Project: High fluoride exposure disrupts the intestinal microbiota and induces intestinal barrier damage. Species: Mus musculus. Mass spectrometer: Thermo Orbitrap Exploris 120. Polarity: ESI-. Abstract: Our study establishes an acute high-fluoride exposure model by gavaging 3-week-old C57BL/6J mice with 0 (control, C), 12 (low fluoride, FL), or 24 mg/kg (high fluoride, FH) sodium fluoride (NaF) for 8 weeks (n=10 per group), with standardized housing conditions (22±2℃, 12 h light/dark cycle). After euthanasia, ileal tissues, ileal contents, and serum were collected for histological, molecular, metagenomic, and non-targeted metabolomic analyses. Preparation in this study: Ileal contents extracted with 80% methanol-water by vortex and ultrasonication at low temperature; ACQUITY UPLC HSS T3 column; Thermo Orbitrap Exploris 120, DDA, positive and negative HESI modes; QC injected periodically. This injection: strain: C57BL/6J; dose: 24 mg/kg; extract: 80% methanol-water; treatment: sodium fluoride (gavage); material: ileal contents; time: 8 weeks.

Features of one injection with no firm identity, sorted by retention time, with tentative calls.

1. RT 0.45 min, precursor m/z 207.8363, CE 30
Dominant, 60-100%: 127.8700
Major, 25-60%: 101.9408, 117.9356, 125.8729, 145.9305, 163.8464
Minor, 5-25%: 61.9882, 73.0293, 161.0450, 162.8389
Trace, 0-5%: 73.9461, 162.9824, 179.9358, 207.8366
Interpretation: Reads as inorganic or metal-containing ion. The spectrum may be mixed.

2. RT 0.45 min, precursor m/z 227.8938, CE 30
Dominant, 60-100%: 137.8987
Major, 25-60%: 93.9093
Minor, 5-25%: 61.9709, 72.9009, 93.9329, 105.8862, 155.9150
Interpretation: Reads as inorganic or metal-containing ion. This scan alone may not settle the call.

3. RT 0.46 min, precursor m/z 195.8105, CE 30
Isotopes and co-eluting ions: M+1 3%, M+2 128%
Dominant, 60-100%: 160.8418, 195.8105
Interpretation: Reads as inorganic or metal-containing ion. This scan alone may not settle the call.

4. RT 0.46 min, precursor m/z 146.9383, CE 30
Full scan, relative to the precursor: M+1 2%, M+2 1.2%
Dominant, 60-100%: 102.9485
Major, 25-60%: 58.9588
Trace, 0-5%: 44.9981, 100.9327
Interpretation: Reads as iron adduct ion (FeC2H3O4-).

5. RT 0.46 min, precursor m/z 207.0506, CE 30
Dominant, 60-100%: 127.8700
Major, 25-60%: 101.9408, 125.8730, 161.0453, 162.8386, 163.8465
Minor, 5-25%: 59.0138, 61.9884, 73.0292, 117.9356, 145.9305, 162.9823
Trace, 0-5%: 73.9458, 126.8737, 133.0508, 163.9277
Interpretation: Composition C7H11O7-; not identified further. Some main peaks are unassigned, so the spectrum may be mixed. The spectrum may be mixed.

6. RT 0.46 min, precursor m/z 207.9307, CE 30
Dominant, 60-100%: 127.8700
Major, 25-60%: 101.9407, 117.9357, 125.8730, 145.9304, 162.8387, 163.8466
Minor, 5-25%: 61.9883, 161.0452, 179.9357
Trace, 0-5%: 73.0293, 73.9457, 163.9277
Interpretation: Reads as inorganic or metal-containing ion. The spectrum may be mixed.

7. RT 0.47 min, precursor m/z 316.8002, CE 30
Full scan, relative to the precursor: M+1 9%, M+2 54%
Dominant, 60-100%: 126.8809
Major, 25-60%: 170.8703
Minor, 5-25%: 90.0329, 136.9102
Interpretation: Reads as inorganic or metal-containing ion.

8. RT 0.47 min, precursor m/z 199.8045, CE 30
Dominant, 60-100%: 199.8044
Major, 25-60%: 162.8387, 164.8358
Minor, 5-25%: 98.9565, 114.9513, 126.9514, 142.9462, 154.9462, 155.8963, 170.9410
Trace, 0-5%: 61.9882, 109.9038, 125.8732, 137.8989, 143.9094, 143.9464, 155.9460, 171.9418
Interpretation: Reads as inorganic or metal-containing ion.
